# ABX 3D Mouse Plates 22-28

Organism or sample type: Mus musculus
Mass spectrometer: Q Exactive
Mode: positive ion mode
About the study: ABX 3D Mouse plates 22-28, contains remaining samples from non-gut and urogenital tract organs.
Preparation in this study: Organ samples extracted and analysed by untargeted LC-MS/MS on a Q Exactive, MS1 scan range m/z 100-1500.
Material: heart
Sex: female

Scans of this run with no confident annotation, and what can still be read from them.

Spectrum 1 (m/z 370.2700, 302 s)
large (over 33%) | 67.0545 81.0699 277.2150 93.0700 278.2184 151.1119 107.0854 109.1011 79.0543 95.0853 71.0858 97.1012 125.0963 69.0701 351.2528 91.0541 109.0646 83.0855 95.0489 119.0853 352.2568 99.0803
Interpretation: Fragments with one fitting formula: 151.1119 C10H15O+, 125.0963 C8H13O+, 119.0853 C9H11+, 109.1011 C8H13+, 109.0646 C7H9O+, 107.0854 C8H11+, 99.0803 C6H11O+, 97.1012 C7H13+, 95.0853 C7H11+, 95.0489 C6H7O+, 93.0700 C7H9+, 91.0541 C7H7+, 83.0855 C6H11+, 81.0699 C6H9+, 79.0543 C6H7+, 71.0858 C5H11+, 69.0701 C5H9+, 67.0545 C5H7+. Often a marker: 91.0541 (benzyl or tropylium); isomers are possible. Tentative formulas, best first: C19H36N3O4+, score 0.15. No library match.

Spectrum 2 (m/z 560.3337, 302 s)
large (over 33%) | 104.1068 [C5H14NO+] 184.0732 [C5H15NO4P+]
medium (8 to 33%) | 86.0964 [C5H12N+] 105.1101 146.9813 501.2553 500.2451
small (up to 8%) | 81.0699 [C6H9+] 201.1115 [C10H17O4+] 60.0811 [C3H10N+] 155.0099 [C3H8O5P+] 62.0603 560.3329 [C28H51NO8P+ (precursor)] 124.9996
Interpretation: Ion formula probably C28H51NO8P+. This ion alone may not settle the call.

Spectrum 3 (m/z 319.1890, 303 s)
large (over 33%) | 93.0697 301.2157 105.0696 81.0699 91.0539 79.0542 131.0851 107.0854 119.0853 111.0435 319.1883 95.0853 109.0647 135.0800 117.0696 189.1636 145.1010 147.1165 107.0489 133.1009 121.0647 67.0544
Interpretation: Fragments with one fitting formula: 147.1165 C11H15+, 145.1010 C11H13+, 135.0800 C9H11O+, 133.1009 C10H13+, 131.0851 C10H11+, 121.0647 C8H9O+, 119.0853 C9H11+, 117.0696 C9H9+, 111.0435 C6H7O2+, 109.0647 C7H9O+, 107.0854 C8H11+, 107.0489 C7H7O+, 105.0696 C8H9+, 95.0853 C7H11+, 93.0697 C7H9+, 91.0539 C7H7+, 81.0699 C6H9+, 79.0542 C6H7+, 67.0544 C5H7+. Often a marker: 91.0539 (benzyl or tropylium); isomers are possible. No formula scored well. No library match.

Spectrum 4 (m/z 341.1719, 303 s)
large (over 33%) | 341.1717 [C19H26NaO4+ (precursor)]
small (up to 8%) | 323.2003 81.0700 [C6H9+] 169.1012 [C13H13+ (C6H13NaO4 lost)] 143.0856 [C11H11+ (C8H15NaO4 lost)] 197.1323 [C15H17+ (C4H9NaO4 lost)] 129.0700 [C10H9+] 171.1166 [C13H15+ (C6H11NaO4 lost)] 117.0695 [C9H9+] 157.1007 [C12H13+ (C7H13NaO4 lost)] 105.0694 [C8H9+] 131.0854 [C10H11+] 93.0695 [C7H9+] 91.0543 [C7H7+] 79.0540 [C6H7+] 109.0648 [C7H9O+] 159.1166 [C12H15+ (C7H11NaO4 lost)] 155.0847 [C12H11+ (C7H15NaO4 lost)] 209.1317 [C16H17+ (C3H9NaO4 lost)] 119.0857 [C9H11+] 95.0856 [C7H11+] 133.1008 [C10H13+]
Interpretation: Ion formula probably C19H26NaO4+.

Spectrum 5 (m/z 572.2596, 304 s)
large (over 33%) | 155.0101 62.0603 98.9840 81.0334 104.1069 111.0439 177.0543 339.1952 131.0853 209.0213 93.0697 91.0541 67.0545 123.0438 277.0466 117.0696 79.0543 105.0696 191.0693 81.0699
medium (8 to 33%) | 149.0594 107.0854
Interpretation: Fragments with one fitting formula: 131.0853 C10H11+, 123.0438 C7H7O2+, 117.0696 C9H9+, 111.0439 C6H7O2+, 107.0854 C8H11+, 105.0696 C8H9+, 104.1069 C5H14NO+, 93.0697 C7H9+, 91.0541 C7H7+, 81.0699 C6H9+, 81.0334 C5H5O+, 79.0543 C6H7+, 67.0545 C5H7+, 62.0603 C2H8NO+. Often a marker: 104.1069 (choline), 91.0541 (benzyl or tropylium); isomers are possible. Tentative formulas, best first: C27H43NO10P+, score 0.26. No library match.

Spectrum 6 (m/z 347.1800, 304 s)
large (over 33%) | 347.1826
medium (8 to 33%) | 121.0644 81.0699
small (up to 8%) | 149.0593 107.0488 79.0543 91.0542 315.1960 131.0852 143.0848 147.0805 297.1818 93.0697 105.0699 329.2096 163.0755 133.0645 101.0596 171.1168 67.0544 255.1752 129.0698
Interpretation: Fragments with one fitting formula: 171.1168 C13H15+, 143.0848 C11H11+, 131.0852 C10H11+, 129.0698 C10H9+, 121.0644 C8H9O+, 107.0488 C7H7O+, 105.0699 C8H9+, 101.0596 C5H9O2+, 93.0697 C7H9+, 91.0542 C7H7+, 81.0699 C6H9+, 79.0543 C6H7+, 67.0544 C5H7+. Often a marker: 91.0542 (benzyl or tropylium); isomers are possible. No formula scored well. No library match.

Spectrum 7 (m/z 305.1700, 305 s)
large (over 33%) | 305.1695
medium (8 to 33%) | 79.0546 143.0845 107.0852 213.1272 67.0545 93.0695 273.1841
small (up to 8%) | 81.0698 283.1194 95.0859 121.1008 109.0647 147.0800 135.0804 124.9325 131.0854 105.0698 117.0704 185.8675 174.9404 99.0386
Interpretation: Fragments with one fitting formula: 135.0804 C9H11O+, 131.0854 C10H11+, 121.1008 C9H13+, 109.0647 C7H9O+, 107.0852 C8H11+, 105.0698 C8H9+, 95.0859 C7H11+, 93.0695 C7H9+, 81.0698 C6H9+, 79.0546 C6H7+, 67.0545 C5H7+. No formula scored well. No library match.

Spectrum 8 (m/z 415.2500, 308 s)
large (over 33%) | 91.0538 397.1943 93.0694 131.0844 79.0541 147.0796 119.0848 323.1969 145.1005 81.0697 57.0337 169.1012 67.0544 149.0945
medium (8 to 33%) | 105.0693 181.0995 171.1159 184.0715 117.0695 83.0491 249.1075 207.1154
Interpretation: Fragments with one fitting formula: 171.1159 C13H15+, 169.1012 C13H13+, 145.1005 C11H13+, 119.0848 C9H11+, 117.0695 C9H9+, 105.0693 C8H9+, 93.0694 C7H9+, 91.0538 C7H7+, 83.0491 C5H7O+, 81.0697 C6H9+, 79.0541 C6H7+, 67.0544 C5H7+, 57.0337 C3H5O+. Often a marker: 91.0538 (benzyl or tropylium); isomers are possible. No formula scored well. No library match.
